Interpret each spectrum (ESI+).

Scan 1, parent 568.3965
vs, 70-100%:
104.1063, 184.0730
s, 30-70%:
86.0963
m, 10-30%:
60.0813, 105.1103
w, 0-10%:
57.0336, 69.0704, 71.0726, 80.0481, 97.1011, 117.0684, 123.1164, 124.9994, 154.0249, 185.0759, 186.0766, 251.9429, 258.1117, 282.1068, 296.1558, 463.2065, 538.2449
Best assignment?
A weak lead: LPC 20:0;O, C28H58NO8P, [M+H]+. It comes off at 2.7 min.
Annotated peaks: 60.0813 C3H10N+ | 69.0704 C5H9+ | 86.0963 C5H12N+ | 104.1063 C5H14NO+ | 124.9994 C2H6O4P+ | 184.0730 C5H15NO4P+

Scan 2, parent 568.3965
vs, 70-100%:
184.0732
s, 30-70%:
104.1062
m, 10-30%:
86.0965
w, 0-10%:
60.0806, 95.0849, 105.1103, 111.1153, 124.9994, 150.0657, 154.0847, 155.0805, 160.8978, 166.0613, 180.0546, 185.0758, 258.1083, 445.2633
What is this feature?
A weak lead: LPC 20:0;O, C28H58NO8P, [M+H]+. It comes off at 2.8 min.
Annotated peaks: 60.0806 C3H10N+ | 86.0965 C5H12N+ | 104.1062 C5H14NO+ | 124.9994 C2H6O4P+ | 184.0732 C5H15NO4P+

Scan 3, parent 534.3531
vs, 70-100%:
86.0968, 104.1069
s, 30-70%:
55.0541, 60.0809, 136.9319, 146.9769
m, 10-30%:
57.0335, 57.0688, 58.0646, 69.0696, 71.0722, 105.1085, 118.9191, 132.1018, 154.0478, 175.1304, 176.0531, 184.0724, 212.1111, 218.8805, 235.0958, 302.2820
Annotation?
Ion C25H54NNaO7P+, likely [M+Na]+ of C25H54NO7P; structure open. Likely class: Glycerophospholipids. A better scan would help confirm this. It comes off at 2.2 min.
Annotated peaks: 55.0541 C4H7+ | 57.0335 C3H5O+ | 58.0646 C3H8N+ | 60.0809 C3H10N+ | 69.0696 C5H9+ | 86.0968 C5H12N+ | 104.1069 C5H14NO+ | 132.1018 C6H14NO2+
Chance of each structure for C25H54NO7P [M+Na]+: 1-O-(2-methoxyhexadecyl)-glycerol-3-phosphocholine, CCCCCCCCCCCCCCC(COCC(O)COP(=O)([O-])OCC[N+](C)(C)C)OC (30%) | CCCCCCCCCCCCCCCC(C)(O)OCC(O)COP(=O)([O-])OCC[N+](C)(C)C (5%) | CCCCCCCCCCCCCCC(O)COCC(COP(=O)([O-])OCC[N+](C)(C)C)OC (5%) | something else (60%)

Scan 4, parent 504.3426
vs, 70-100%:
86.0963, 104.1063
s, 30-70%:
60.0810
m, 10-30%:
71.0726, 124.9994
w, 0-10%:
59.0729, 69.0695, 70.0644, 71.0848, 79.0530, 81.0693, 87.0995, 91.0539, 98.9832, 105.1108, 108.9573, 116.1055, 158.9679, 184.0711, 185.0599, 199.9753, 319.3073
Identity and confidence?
Ion C24H52NNaO6P+, likely [M+Na]+ of C24H52NO6P; structure open. Likely class: Glycerophospholipids. It comes off at 2.7 min.
Annotated peaks: 60.0810 C3H10N+ | 71.0848 C5H11+ | 86.0963 C5H12N+ | 91.0539 C7H7+ | 104.1063 C5H14NO+

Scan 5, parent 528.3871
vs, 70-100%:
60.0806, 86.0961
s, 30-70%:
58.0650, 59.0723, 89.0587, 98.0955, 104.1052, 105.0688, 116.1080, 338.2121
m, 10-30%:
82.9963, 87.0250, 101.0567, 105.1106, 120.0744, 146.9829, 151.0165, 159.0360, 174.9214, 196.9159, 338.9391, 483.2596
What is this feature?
Fragments with one fitting formula: 98.0955 C6H12N+, 86.0961 C5H12N+, 60.0806 C3H10N+, 58.0650 C3H8N+. Possible markers: 86.0961 (leucine or isoleucine immonium). No formula scored well. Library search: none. It comes off at 2.4 min.

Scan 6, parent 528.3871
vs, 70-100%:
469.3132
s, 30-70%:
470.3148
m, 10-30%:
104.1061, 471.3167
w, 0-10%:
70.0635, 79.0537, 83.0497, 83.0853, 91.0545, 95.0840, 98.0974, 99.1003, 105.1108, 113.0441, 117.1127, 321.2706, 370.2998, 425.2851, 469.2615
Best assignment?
Precursor loses C3H9N to 469.3132. Fragments with one fitting formula: 104.1061 C5H14NO+. No formula scored well. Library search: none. It comes off at 2.3 min.

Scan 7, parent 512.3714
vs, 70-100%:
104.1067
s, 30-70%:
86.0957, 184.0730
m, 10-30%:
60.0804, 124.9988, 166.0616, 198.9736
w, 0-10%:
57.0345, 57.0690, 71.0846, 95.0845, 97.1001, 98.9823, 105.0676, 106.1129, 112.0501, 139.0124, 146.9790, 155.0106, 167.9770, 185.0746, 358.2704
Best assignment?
Ion C25H55NO7P+, likely [M+H]+ of C25H54NO7P; structure open. Likely class: Glycerophospholipids. It comes off at 2.3 min.
Annotated peaks: 57.0345 C3H5O+ | 60.0804 C3H10N+ | 71.0846 C5H11+ | 86.0957 C5H12N+ | 104.1067 C5H14NO+ | 124.9988 C2H6O4P+ | 166.0616 C9H10O3+• | 184.0730 C5H15NO4P+
Chance of each structure for C25H54NO7P [M+H]+: 1-O-(2-methoxyhexadecyl)-glycerol-3-phosphocholine, CCCCCCCCCCCCCCC(COCC(O)COP(=O)([O-])OCC[N+](C)(C)C)OC (30%) | something else (70%)

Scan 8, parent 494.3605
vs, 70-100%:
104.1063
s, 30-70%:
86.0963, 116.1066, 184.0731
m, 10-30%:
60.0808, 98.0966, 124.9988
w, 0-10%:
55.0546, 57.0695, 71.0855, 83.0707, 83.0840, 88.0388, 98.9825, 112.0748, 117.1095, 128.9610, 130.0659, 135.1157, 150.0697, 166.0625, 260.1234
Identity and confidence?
Likely the lipid LPC O-17:1 (C25H52NO6P, [M+H]+). It comes off at 2.7 min.
Annotated peaks: 55.0546 C4H7+ | 57.0695 C4H9+ | 60.0808 C3H10N+ | 71.0855 C5H11+ | 86.0963 C5H12N+ | 98.0966 C6H12N+ | 104.1063 C5H14NO+ | 112.0748 C6H10NO+ | 116.1066 C6H14NO+ | 124.9988 C2H6O4P+ | 166.0625 C5H13NO3P+ | 184.0731 C5H15NO4P+

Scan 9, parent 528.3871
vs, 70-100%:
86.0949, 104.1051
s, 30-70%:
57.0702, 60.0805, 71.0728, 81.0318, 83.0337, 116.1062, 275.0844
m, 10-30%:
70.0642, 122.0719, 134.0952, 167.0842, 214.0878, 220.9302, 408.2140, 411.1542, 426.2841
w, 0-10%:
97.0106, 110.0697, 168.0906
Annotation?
Fragments with one fitting formula: 70.0642 C4H8N+, 60.0805 C3H10N+, 57.0702 C4H9+. No formula scored well. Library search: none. It comes off at 2.3 min.

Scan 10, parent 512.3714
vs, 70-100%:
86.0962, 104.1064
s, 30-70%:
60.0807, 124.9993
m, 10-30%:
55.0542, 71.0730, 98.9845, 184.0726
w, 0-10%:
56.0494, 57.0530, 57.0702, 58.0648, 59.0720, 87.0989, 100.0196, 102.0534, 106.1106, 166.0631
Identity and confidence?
Ion C25H55NO7P+, likely [M+H]+ of C25H54NO7P; structure open. Likely class: Glycerophospholipids. It comes off at 2.2 min.
Annotated peaks: 55.0542 C4H7+ | 56.0494 C3H6N+ | 60.0807 C3H10N+ | 86.0962 C5H12N+ | 98.9845 H4O4P+ | 104.1064 C5H14NO+ | 124.9993 C2H6O4P+ | 166.0631 C5H13NO3P+ | 184.0726 C5H15NO4P+
Chance of each structure for C25H54NO7P [M+H]+: 1-O-(2-methoxyhexadecyl)-glycerol-3-phosphocholine, CCCCCCCCCCCCCCC(COCC(O)COP(=O)([O-])OCC[N+](C)(C)C)OC (22%) | CCCCCCCCCCCCCCCC(C)(O)OCC(O)COP(=O)([O-])OCC[N+](C)(C)C (4%) | something else (74%)

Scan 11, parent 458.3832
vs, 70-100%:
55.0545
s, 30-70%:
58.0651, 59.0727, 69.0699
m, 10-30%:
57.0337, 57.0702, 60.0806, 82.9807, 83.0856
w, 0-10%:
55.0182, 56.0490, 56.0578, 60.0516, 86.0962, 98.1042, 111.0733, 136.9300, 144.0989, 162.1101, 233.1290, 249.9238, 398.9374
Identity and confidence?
A weak lead: CAR 19:0;O, C26H51NO5, [M+H]+. It comes off at 2.7 min.
Annotated peaks: 55.0182 C3H3O+ | 55.0545 C4H7+ | 56.0490 C3H6N+ | 57.0337 C3H5O+ | 57.0702 C4H9+ | 58.0651 C3H8N+ | 60.0806 C3H10N+ | 69.0699 C5H9+ | 83.0856 C6H11+ | 86.0962 C5H12N+

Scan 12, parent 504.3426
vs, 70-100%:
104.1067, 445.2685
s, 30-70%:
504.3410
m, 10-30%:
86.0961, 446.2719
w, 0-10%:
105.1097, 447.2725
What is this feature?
A weak lead: LPC O-16:0, C24H52NO6P, [M+Na]+. It comes off at 2.8 min.
Annotated peaks: 86.0961 C5H12N+ | 104.1067 C5H14NO+ | 445.2685 C21H43NaO6P+ | 504.3410 C24H52NNaO6P+ (precursor)

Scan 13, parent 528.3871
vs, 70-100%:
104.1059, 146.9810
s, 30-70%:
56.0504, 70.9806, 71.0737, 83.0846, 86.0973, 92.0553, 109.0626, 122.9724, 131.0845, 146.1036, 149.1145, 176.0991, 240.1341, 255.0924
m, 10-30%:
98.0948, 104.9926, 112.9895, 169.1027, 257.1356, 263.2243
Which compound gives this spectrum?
Fragments with one fitting formula: 86.0973 C5H12N+, 83.0846 C6H11+. No formula scored well. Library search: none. It comes off at 2.3 min.

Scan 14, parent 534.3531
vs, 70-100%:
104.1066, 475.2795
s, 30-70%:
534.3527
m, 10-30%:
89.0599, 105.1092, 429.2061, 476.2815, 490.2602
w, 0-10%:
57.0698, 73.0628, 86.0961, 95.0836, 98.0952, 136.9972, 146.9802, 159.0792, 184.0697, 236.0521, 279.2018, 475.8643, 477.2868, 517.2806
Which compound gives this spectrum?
Ion formula probably C25H54NNaO7P+. Likely class: Glycerophospholipids. It comes off at 2.2 min.
Annotated peaks: 57.0698 C4H9+ | 86.0961 C5H12N+ | 104.1066 C5H14NO+ | 136.9972 CH7NaO4P+ | 475.2795 C22H45NaO7P+ | 534.3527 C25H54NNaO7P+ (precursor)
Chance of each structure for C25H54NO7P [M+Na]+: 1-O-(2-methoxyhexadecyl)-glycerol-3-phosphocholine, CCCCCCCCCCCCCCC(COCC(O)COP(=O)([O-])OCC[N+](C)(C)C)OC (30%) | CCCCCCCCCCCCCCCC(C)(O)OCC(O)COP(=O)([O-])OCC[N+](C)(C)C (7%) | something else (63%)

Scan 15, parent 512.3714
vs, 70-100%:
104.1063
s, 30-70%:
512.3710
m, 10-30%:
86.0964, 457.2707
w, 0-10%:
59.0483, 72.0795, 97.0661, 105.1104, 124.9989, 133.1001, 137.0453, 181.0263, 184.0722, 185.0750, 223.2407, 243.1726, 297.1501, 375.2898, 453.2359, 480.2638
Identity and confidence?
Tentatively 1-O-(2-methoxyhexadecyl)-glycerol-3-phosphocholine, CCCCCCCCCCCCCCC(COCC(O)COP(=O)([O-])OCC[N+](C)(C)C)OC or a related isomer (C25H54NO7P, [M+H]+). Likely class: Glycerophospholipids. It comes off at 2.3 min.
Annotated peaks: 59.0483 C3H7O+ | 86.0964 C5H12N+ | 104.1063 C5H14NO+ | 124.9989 C2H6O4P+ | 181.0263 C5H10O5P+ | 184.0722 C5H15NO4P+ | 375.2898 C24H39O3+ | 512.3710 C25H55NO7P+ (precursor)
Chance of each structure for C25H54NO7P [M+H]+: 1-O-(2-methoxyhexadecyl)-glycerol-3-phosphocholine, CCCCCCCCCCCCCCC(COCC(O)COP(=O)([O-])OCC[N+](C)(C)C)OC (43%) | something else (57%)

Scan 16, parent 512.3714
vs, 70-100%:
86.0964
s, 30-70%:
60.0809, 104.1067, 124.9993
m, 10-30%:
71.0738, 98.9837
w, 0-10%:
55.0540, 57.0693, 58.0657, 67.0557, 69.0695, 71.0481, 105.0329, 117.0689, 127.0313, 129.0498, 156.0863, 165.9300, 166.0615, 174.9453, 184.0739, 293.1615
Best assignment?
Ion C25H55NO7P+, likely [M+H]+ of C25H54NO7P; structure open. Likely class: Glycerophospholipids. It comes off at 2.2 min.
Annotated peaks: 57.0693 C4H9+ | 58.0657 C3H8N+ | 60.0809 C3H10N+ | 69.0695 C5H9+ | 86.0964 C5H12N+ | 98.9837 H4O4P+ | 104.1067 C5H14NO+ | 124.9993 C2H6O4P+ | 184.0739 C5H15NO4P+
Chance of each structure for C25H54NO7P [M+H]+: 1-O-(2-methoxyhexadecyl)-glycerol-3-phosphocholine, CCCCCCCCCCCCCCC(COCC(O)COP(=O)([O-])OCC[N+](C)(C)C)OC (22%) | CCCCCCCCCCCCCCCC(C)(O)OCC(O)COP(=O)([O-])OCC[N+](C)(C)C (4%) | something else (74%)

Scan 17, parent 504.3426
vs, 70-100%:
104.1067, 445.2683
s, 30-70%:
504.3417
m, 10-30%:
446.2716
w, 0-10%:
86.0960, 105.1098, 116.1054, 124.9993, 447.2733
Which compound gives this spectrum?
A weak lead: LPC O-16:0, C24H52NO6P, [M+Na]+. It comes off at 2.6 min.
Annotated peaks: 86.0960 C5H12N+ | 104.1067 C5H14NO+ | 445.2683 C21H43NaO6P+ | 504.3417 C24H52NNaO6P+ (precursor)

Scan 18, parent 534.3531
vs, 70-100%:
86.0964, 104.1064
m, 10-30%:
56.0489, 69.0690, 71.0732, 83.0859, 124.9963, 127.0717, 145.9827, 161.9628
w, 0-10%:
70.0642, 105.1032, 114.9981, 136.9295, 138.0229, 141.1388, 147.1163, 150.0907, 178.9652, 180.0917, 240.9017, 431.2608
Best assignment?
Ion C25H54NNaO7P+, likely [M+Na]+ of C25H54NO7P; structure open. Likely class: Glycerophospholipids. A better scan would help confirm this. It comes off at 2.2 min.
Annotated peaks: 56.0489 C3H6N+ | 69.0690 C5H9+ | 70.0642 C4H8N+ | 83.0859 C6H11+ | 86.0964 C5H12N+ | 104.1064 C5H14NO+ | 147.1163 C11H15+ | 150.0907 C9H12NO+
Chance of each structure for C25H54NO7P [M+Na]+: 1-O-(2-methoxyhexadecyl)-glycerol-3-phosphocholine, CCCCCCCCCCCCCCC(COCC(O)COP(=O)([O-])OCC[N+](C)(C)C)OC (30%) | CCCCCCCCCCCCCCCC(C)(O)OCC(O)COP(=O)([O-])OCC[N+](C)(C)C (5%) | CCCCCCCCCCCCCCC(O)COCC(COP(=O)([O-])OCC[N+](C)(C)C)OC (5%) | something else (60%)

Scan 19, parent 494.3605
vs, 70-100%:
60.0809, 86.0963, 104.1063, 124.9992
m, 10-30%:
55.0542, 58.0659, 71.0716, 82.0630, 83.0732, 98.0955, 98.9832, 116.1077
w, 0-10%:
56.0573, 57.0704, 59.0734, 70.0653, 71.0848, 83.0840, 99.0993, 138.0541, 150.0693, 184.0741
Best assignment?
Likely the lipid LPC O-17:1 (C25H52NO6P, [M+H]+). A better scan would help confirm this. It comes off at 2.7 min.
Annotated peaks: 55.0542 C4H7+ | 57.0704 C4H9+ | 58.0659 C3H8N+ | 60.0809 C3H10N+ | 70.0653 C4H8N+ | 71.0848 C5H11+ | 86.0963 C5H12N+ | 98.0955 C6H12N+ | 98.9832 H4O4P+ | 104.1063 C5H14NO+ | 116.1077 C6H14NO+ | 124.9992 C2H6O4P+ | 138.0541 C7H8NO2+ | 184.0741 C5H15NO4P+

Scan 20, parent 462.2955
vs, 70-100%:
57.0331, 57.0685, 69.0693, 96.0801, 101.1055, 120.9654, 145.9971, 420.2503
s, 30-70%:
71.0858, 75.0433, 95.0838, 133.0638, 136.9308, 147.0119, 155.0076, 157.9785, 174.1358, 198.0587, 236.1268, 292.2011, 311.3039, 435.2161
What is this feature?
Fragments with one fitting formula: 96.0801 C6H10N+, 75.0433 C3H7O2+, 71.0858 C5H11+, 69.0693 C5H9+, 57.0331 C3H5O+. No formula scored well. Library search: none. It comes off at 2.5 min.

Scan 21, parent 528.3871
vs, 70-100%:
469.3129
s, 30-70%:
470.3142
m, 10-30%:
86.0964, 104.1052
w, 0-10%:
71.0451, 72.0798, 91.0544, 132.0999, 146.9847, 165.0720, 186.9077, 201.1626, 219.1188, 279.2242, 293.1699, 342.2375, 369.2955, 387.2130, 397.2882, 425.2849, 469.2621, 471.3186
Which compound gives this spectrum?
Precursor loses C3H9N to 469.3129. Fragments with one fitting formula: 86.0964 C5H12N+. No formula scored well. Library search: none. It comes off at 2.3 min.

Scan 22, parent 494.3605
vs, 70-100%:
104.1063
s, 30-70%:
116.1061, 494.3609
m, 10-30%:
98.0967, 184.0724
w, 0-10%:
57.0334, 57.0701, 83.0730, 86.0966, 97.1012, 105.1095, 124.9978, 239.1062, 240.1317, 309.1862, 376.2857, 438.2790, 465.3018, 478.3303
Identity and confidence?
A weak lead: LPC O-17:1, C25H52NO6P, [M+H]+. A better scan would help confirm this. It comes off at 2.7 min.
Annotated peaks: 57.0334 C3H5O+ | 97.1012 C7H13+ | 98.0967 C6H12N+ | 104.1063 C5H14NO+ | 116.1061 C6H14NO+ | 184.0724 C5H15NO4P+ | 478.3303 C24H49NO6P+ | 494.3609 C25H53NO6P+ (precursor)

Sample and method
Sample origin: Tunicata
Mass spectrometer: 6545 Q-TOF LC/MS
Preparation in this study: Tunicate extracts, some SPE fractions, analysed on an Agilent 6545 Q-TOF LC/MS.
Material: tunicate
Method: Agilent 6545 Q-TOF LC/MS
Project: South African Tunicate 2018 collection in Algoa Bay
